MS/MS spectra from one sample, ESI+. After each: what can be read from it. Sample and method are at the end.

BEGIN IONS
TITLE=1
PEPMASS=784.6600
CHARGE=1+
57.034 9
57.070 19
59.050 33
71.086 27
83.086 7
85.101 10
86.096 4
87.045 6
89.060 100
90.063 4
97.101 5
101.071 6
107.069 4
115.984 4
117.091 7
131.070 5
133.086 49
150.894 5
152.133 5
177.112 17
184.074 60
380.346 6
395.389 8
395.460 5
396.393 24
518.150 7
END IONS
Small ions: 101.071 C4H9N2O+, 97.101 C7H13+, 89.060 C4H9O2+, 87.045 C4H7O2+, 85.101 C6H13+, 83.086 C6H11+, 71.086 C5H11+, 59.050 C3H7O+, 57.070 C4H9+, 57.034 C3H5O+. Possible markers: 89.060 (polyethylene glycol unit). No confident formula. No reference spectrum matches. Elutes at 6.6 min.

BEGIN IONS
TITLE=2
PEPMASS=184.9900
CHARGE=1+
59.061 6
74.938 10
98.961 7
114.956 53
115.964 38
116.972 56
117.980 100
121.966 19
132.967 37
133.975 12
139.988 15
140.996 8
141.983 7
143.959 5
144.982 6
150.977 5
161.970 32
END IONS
Likely inorganic or metal-containing ion. Elutes at 6.7 min.

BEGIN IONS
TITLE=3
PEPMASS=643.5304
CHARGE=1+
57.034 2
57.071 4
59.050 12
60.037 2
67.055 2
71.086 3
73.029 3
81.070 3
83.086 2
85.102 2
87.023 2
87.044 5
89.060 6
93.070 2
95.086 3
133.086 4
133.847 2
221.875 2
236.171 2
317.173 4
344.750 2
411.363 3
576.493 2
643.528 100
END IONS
Best ion formula, uncertain: C39H72NaO5+. Elutes at 6.7 min.
Fragment ions: m/z 643.528 C39H72NaO5+ (precursor) | m/z 95.086 C7H11+ | m/z 93.070 C7H9+ | m/z 87.044 C4H7O2+ | m/z 85.102 C6H13+ | m/z 83.086 C6H11+ | m/z 81.070 C6H9+ | m/z 73.029 C3H5O2+ | m/z 71.086 C5H11+ | m/z 67.055 C5H7+ | m/z 59.050 C3H7O+ | m/z 57.071 C4H9+ | m/z 57.034 C3H5O+

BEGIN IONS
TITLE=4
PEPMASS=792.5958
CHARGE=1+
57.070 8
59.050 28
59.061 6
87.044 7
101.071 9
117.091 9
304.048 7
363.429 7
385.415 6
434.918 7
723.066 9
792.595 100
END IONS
Likely formula C44H83NO9 ([M+Na]+, ion C44H83NNaO9+). A better scan would help confirm this. Elutes at 6.7 min.
Fragment ions: m/z 792.595 C44H83NNaO9+ (precursor) | m/z 117.091 C6H13O2+ | m/z 87.044 C4H7O2+ | m/z 59.050 C3H7O+ | m/z 57.070 C4H9+

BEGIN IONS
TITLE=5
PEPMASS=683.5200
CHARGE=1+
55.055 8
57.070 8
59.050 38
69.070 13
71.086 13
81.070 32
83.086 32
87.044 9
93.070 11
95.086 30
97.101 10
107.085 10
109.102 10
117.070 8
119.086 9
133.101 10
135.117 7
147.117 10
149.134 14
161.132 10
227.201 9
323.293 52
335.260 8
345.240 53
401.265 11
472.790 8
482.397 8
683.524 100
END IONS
Small ions: 161.132 C12H17+, 149.134 C11H17+, 147.117 C11H15+, 135.117 C10H15+, 119.086 C9H11+, 117.070 C9H9+, 109.102 C8H13+, 107.085 C8H11+, 97.101 C7H13+, 95.086 C7H11+, 93.070 C7H9+, 87.044 C4H7O2+, 83.086 C6H11+, 81.070 C6H9+, 71.086 C5H11+, 69.070 C5H9+, 59.050 C3H7O+, 57.070 C4H9+, 55.055 C4H7+. Candidate ion formulas, none certain: C38H71N2O8+ (score 0.13, explains 100%). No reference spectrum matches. Elutes at 6.7 min.

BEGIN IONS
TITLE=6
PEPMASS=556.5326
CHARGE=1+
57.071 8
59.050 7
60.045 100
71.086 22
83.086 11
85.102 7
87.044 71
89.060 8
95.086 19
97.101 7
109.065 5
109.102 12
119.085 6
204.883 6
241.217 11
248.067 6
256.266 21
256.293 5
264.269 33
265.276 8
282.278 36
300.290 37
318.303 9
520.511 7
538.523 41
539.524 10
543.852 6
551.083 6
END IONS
Tentatively the lipid Cer 34:0;O3 (C34H69NO4, [M+H]+). A better scan would help confirm this. Elutes at 6.7 min.
Fragment ions: m/z 538.523 C34H68NO3+ (H2O lost) | m/z 520.511 C34H66NO2+ (2 H2O lost) | m/z 318.303 C18H40NO3+ | m/z 300.290 C18H38NO2+ | m/z 282.278 C18H36NO+ | m/z 264.269 C18H34N+ | m/z 241.217 C15H29O2+ | m/z 119.085 C9H11+ | m/z 109.102 C8H13+ | m/z 109.065 C7H9O+ | m/z 97.101 C7H13+ | m/z 95.086 C7H11+ | m/z 87.044 C4H7O2+ | m/z 85.102 C6H13+ | m/z 83.086 C6H11+ | m/z 71.086 C5H11+ | m/z 60.045 C2H6NO+ | m/z 59.050 C3H7O+ | m/z 57.071 C4H9+

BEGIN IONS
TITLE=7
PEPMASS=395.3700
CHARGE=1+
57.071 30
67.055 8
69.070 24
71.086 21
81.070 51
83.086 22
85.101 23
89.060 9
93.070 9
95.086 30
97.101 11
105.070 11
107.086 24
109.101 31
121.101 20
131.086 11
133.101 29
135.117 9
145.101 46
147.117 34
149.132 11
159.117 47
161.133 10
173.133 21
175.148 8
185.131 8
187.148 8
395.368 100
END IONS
Likely formula C29H50O2 ([M+H-2H2O]+, ion C29H47+). Class: Steroids and steroid derivatives. Elutes at 6.7 min.
Fragment ions: m/z 395.368 C29H47+ (precursor) | m/z 187.148 C14H19+ | m/z 175.148 C13H19+ | m/z 173.133 C13H17+ | m/z 161.133 C12H17+ | m/z 159.117 C12H15+ | m/z 149.132 C11H17+ | m/z 147.117 C11H15+ | m/z 145.101 C11H13+ | m/z 135.117 C10H15+ | m/z 131.086 C10H11+ | m/z 121.101 C9H13+ | m/z 109.101 C8H13+ | m/z 107.086 C8H11+ | m/z 105.070 C8H9+ | m/z 97.101 C7H13+ | m/z 95.086 C7H11+ | m/z 93.070 C7H9+ | m/z 85.101 C6H13+ | m/z 83.086 C6H11+ | m/z 81.070 C6H9+ | m/z 71.086 C5H11+ | m/z 69.070 C5H9+ | m/z 67.055 C5H7+ | m/z 57.071 C4H9+

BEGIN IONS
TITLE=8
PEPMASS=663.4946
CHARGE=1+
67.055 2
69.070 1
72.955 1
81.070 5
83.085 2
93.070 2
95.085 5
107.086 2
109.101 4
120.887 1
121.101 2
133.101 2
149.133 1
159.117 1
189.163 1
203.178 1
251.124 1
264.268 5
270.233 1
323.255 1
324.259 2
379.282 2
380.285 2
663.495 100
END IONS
Small ions: 159.117 C12H15+, 149.133 C11H17+, 121.101 C9H13+, 109.101 C8H13+, 107.086 C8H11+, 95.085 C7H11+, 93.070 C7H9+, 83.085 C6H11+, 81.070 C6H9+, 69.070 C5H9+, 67.055 C5H7+. No confident formula. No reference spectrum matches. Elutes at 6.7 min.

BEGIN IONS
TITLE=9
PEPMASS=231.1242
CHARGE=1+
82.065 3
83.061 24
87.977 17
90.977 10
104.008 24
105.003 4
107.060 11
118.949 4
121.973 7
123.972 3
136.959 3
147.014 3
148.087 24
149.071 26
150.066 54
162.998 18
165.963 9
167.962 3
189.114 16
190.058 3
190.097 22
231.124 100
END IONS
The ion is C12H15N4O+. A better scan would help confirm this. Elutes at 6.8 min.
Fragment ions: m/z 231.124 C12H15N4O+ (precursor) | m/z 190.097 C10H12N3O+ (C2H3N lost) | m/z 189.114 C10H13N4+ (C2H2O lost) | m/z 150.066 C7H8N3O+ (C5H7N lost) | m/z 149.071 C8H9N2O+ (C4H6N2 lost) | m/z 148.087 C8H10N3+ (C4H5NO lost) | m/z 107.060 C6H7N2+ | m/z 83.061 C4H7N2+ | m/z 82.065 C5H8N+

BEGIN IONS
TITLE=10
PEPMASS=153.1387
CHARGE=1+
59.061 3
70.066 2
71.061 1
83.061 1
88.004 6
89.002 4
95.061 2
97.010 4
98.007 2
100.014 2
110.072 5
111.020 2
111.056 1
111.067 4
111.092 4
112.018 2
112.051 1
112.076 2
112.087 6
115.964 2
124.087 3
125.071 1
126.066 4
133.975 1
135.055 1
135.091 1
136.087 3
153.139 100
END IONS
Best ion formula, uncertain: C9H17N2+. A better scan would help confirm this. Elutes at 6.8 min.

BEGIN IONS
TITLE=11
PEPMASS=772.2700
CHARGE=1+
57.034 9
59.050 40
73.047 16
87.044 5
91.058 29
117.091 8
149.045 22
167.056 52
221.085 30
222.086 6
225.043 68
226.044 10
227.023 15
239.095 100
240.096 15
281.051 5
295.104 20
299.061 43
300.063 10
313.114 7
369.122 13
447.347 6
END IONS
Likely siloxane background ion. Elutes at 6.9 min.

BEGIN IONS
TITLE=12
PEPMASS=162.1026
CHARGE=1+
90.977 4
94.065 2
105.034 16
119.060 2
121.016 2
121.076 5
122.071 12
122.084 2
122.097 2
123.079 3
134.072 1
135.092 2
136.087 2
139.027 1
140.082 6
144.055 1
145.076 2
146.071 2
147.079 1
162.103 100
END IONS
Likely formula C9H11N3 ([M+H]+, ion C9H12N3+). Elutes at 6.9 min.
Fragment ions: m/z 162.103 C9H12N3+ (precursor) | m/z 146.071 C8H8N3+ (CH4 lost) | m/z 145.076 C9H9N2+ (NH3 lost) | m/z 136.087 C7H10N3+ (C2H2 lost) | m/z 135.092 C8H11N2+ (HCN lost) | m/z 134.072 C7H8N3+ (C2H4 lost) | m/z 123.079 C6H9N3+• | m/z 122.097 C8H12N+ (CN2 lost) | m/z 122.084 C7H10N2+• | m/z 122.071 C6H8N3+ (C3H4 lost) | m/z 121.076 C7H9N2+ (C2H3N lost) | m/z 119.060 C7H7N2+ (C2H5N lost) | m/z 94.065 C6H8N+ (C3H4N2 lost)

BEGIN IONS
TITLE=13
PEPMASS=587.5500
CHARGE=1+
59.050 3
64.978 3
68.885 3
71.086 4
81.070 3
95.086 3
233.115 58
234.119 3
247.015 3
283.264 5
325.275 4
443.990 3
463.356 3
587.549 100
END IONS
Small ions: 95.086 C7H11+, 71.086 C5H11+, 59.050 C3H7O+. No confident formula. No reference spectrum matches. Elutes at 6.9 min.

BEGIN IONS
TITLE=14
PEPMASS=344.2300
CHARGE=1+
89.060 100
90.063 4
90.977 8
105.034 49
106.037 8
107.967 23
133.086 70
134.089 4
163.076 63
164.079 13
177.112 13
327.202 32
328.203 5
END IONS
Likely heptaethylene glycol, OCCOCCOCCOCCOCCOCCOCCO (C14H30O8, [M+NH4]+). Class: Organooxygen compounds. Elutes at 6.9 min.
Structure candidates for C14H30O8 [M+NH4]+, most likely first: heptaethylene glycol, OCCOCCOCCOCCOCCOCCOCCO, p=0.88 | other, p=0.12
Fragment ions: m/z 327.202 C14H31O8+ (NH3 lost) | m/z 177.112 C8H17O4+ (piece *CCOCCOCCOCCO) | m/z 163.076 C10H11O2+ | m/z 105.034 C7H5O+ | m/z 89.060 C4H9O2+ (piece *CCOCCO)

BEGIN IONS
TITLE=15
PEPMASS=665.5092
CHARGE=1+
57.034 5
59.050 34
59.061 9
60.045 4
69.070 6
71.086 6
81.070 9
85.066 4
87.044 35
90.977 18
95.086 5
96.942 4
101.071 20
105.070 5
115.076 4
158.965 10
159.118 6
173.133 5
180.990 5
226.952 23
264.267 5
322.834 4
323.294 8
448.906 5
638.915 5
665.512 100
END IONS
Small ions: 173.133 C13H17+, 159.118 C12H15+, 115.076 C6H11O2+, 105.070 C8H9+, 101.071 C4H9N2O+, 95.086 C7H11+, 87.044 C4H7O2+, 85.066 C5H9O+, 81.070 C6H9+, 71.086 C5H11+, 69.070 C5H9+, 60.045 C2H6NO+, 59.061 C2H7N2+, 59.050 C3H7O+, 57.034 C3H5O+. No confident formula. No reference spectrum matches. Elutes at 6.9 min.

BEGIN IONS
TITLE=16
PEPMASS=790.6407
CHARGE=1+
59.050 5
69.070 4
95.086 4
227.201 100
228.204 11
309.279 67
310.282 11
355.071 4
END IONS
Best ion formula, uncertain: C44H88NO10+. A better scan would help confirm this. Elutes at 6.9 min.
Fragment ions: m/z 309.279 C20H37O2+ | m/z 227.201 C14H27O2+ | m/z 95.086 C7H11+ | m/z 69.070 C5H9+ | m/z 59.050 C3H7O+

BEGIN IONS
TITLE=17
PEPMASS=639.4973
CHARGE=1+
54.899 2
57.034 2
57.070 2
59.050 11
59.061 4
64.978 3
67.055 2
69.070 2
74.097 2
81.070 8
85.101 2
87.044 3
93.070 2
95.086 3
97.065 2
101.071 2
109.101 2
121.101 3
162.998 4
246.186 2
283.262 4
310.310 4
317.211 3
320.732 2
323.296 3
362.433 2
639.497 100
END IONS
Small ions: 121.101 C9H13+, 109.101 C8H13+, 101.071 C4H9N2O+, 97.065 C6H9O+, 95.086 C7H11+, 93.070 C7H9+, 87.044 C4H7O2+, 85.101 C6H13+, 81.070 C6H9+, 74.097 C4H12N+, 69.070 C5H9+, 67.055 C5H7+, 59.061 C2H7N2+, 59.050 C3H7O+, 57.070 C4H9+, 57.034 C3H5O+. Candidate ion formulas, none certain: C36H67N2O7+ (score 0.10, explains 91%). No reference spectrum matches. Elutes at 7.0 min.

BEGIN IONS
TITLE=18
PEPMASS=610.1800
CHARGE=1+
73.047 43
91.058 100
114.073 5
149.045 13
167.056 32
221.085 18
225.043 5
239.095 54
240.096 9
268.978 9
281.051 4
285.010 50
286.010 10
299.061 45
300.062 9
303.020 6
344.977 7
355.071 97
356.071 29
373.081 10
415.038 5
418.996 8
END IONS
Likely siloxane background ion. Elutes at 7.0 min.

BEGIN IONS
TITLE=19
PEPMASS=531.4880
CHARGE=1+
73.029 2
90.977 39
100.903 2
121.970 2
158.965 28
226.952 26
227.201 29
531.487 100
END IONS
Best ion formula, uncertain: C32H64N2NaO2+. Another ion of the same compound would help confirm this. Elutes at 7.0 min.

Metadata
Organism: Homo sapiens
MS platform: Q Exactive
Run details: extract: ethanol-water (9:1); material: feces; time: day 6; method: C18 reverse phase, positive ESI, Q Exactive
Keywords: SEED, untargeted metabolomics, fecal
